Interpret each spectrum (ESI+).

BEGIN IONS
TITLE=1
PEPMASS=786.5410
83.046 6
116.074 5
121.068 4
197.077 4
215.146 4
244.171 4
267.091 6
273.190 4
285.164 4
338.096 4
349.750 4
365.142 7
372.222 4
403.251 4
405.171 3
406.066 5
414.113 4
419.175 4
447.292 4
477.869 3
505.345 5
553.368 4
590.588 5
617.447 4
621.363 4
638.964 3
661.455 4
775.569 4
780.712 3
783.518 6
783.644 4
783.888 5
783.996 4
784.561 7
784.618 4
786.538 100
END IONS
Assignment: Tentative composition C46H77NO7P+. This ion alone may not settle the call. RT = 6.2 min

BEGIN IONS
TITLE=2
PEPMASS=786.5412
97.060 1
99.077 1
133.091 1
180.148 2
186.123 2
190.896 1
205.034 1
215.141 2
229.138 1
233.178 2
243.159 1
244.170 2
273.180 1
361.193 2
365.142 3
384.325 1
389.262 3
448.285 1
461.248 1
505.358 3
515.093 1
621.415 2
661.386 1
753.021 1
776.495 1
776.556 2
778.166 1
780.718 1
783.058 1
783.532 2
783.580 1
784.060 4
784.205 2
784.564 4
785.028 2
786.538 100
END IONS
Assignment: Tentative composition C46H77NO7P+. This ion alone may not settle the call. RT = 6.2 min

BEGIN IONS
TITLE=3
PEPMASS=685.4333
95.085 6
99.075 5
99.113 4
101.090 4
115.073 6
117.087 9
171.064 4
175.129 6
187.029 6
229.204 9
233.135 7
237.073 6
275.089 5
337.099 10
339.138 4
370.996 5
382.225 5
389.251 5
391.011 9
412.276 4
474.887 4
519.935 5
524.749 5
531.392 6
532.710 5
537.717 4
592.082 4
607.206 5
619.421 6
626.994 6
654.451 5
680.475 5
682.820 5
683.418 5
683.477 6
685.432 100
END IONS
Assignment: Composition C42H63NaO4P+; not identified further. This ion alone may not settle the call. RT = 6.3 min

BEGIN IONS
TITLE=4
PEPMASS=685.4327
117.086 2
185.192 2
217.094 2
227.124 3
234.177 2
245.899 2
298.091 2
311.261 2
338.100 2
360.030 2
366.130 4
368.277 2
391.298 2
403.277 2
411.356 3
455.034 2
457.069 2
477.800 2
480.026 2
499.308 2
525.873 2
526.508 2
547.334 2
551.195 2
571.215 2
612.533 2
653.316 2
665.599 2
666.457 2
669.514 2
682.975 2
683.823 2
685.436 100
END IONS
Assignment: Composition C42H63NaO4P+; not identified further. This ion alone may not settle the call. RT = 6.3 min

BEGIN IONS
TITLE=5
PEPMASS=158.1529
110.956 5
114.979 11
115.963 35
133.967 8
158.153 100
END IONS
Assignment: Tentative composition C9H20NO+. A better scan would help confirm this. RT = 6.3 min

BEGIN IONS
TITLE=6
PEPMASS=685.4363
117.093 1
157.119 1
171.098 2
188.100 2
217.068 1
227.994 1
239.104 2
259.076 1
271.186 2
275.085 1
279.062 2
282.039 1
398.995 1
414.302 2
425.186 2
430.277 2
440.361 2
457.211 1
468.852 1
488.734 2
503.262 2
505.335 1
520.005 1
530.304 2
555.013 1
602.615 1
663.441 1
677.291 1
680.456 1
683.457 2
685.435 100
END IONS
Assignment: Composition C42H63NaO4P+; not identified further. This ion alone may not settle the call. RT = 6.3 min

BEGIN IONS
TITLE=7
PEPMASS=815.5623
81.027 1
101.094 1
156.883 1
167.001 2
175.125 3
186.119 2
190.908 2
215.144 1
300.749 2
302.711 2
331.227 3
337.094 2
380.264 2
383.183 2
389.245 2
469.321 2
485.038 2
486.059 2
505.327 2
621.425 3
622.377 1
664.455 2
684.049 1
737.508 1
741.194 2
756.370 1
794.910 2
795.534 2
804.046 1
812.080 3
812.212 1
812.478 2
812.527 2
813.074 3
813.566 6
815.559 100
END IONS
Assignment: Tentative composition C46H81NaO8P+. This ion alone may not settle the call. RT = 6.3 min

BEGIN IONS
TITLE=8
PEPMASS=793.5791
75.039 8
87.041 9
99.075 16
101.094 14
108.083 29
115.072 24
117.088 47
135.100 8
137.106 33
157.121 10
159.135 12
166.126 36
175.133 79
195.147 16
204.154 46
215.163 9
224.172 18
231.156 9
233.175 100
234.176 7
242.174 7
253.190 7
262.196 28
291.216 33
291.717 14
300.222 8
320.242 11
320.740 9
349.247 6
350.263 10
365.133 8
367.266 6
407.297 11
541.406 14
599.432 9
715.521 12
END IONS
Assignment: Low-mass fragments fit 135.100 C6H15O3+. RT = 6.3 min

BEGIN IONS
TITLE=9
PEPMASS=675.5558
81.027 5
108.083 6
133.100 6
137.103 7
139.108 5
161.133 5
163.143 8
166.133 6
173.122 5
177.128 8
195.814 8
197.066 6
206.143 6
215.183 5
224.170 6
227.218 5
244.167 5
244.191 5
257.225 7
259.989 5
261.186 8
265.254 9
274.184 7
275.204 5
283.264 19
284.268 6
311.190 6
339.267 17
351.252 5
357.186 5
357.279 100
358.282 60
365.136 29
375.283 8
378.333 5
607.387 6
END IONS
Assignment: Tentative composition C42H75O6+. Estimated probability 0.80. RT = 6.3 min.
Peak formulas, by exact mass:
  357.279 = C24H37O2+
  351.252 = C21H35O4+
  339.267 = C24H35O+
  283.264 = C18H35O2+
  265.254 = C18H33O+
  261.186 = C17H25O2+
  257.225 = C19H29+
  177.128 = C12H17O+
  161.133 = C12H17+
  133.100 = C10H13+

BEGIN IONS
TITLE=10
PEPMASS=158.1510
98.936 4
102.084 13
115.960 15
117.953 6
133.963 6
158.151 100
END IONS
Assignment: Reads as inorganic or metal-containing ion. A better scan would help confirm this. Estimated probability 0.76. RT = 6.4 min

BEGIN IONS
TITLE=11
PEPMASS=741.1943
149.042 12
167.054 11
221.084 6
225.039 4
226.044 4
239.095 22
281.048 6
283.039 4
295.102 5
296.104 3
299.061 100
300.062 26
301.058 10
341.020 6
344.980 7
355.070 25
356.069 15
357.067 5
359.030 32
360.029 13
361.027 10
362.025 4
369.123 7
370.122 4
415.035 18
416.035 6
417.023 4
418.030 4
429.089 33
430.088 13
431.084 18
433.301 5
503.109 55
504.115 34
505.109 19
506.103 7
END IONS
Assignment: Reads as siloxane background ion. Estimated probability 0.95. RT = 6.4 min

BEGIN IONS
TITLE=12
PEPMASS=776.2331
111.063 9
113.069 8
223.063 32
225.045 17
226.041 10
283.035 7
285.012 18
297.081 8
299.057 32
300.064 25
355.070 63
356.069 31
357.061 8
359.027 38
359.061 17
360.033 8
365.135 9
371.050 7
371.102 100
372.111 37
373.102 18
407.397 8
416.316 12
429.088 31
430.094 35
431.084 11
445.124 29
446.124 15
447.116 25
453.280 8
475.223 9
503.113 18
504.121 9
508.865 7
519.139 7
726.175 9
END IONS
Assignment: Reads as siloxane background ion. A better scan would help confirm this. Estimated probability 0.93. RT = 6.4 min

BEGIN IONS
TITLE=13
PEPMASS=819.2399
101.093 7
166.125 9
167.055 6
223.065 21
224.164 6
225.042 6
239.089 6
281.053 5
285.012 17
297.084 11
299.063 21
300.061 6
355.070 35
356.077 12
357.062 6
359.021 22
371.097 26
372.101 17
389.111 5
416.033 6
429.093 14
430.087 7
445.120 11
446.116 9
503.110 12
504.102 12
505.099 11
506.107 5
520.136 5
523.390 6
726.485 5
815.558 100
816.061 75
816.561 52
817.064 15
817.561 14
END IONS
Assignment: Reads as siloxane background ion. A better scan would help confirm this. Estimated probability 0.93. RT = 6.4 min

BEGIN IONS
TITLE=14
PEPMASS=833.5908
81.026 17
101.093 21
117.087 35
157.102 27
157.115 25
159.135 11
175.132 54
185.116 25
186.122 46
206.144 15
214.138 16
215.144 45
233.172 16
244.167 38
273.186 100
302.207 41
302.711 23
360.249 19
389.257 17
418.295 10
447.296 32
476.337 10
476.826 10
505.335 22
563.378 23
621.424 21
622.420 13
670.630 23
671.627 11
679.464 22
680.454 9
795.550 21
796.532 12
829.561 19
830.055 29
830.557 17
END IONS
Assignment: Tentatively the lipid PC 40:7 (C48H82NO8P, [M+H]+). What was isolated is the M+1 isotope of that ion. Estimated probability 0.61. RT = 6.5 min

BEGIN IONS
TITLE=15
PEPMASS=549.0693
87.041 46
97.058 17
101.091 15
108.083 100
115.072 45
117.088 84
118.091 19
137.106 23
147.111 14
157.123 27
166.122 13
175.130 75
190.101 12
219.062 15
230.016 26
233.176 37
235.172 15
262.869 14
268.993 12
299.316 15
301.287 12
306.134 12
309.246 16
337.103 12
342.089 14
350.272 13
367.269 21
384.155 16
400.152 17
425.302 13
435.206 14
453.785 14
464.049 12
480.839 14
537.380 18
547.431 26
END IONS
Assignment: Low-mass fragments fit 157.123 C9H17O2+, 147.111 C6H15N2O2+. RT = 6.5 min

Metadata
Organism: Homo sapiens
MS platform: maXis
Material: feces
Clinical group: healthy
Data set: DrugMetabolism
MassIVE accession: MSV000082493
